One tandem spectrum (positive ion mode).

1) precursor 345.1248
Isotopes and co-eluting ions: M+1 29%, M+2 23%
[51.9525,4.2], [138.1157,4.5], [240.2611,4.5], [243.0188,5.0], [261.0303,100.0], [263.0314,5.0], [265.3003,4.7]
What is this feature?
Ranked ion formulas (unconfirmed): C18H18FN2O4+, score 0.10; C21H17N2O3+, score 0.09. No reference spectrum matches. RT 3.1 min.

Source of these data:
Source: Homo sapiens
Acquired on: Thermo Scientific Q Exactive Orbitrap
Method: lipidomics positive mode
Time: 1 month after transplantation
Material: cerebrospinal fluid
Treatment: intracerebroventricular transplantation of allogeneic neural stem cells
Clinical group: secondary progressive multiple sclerosis
Sample metadata: time group: FU1
Project: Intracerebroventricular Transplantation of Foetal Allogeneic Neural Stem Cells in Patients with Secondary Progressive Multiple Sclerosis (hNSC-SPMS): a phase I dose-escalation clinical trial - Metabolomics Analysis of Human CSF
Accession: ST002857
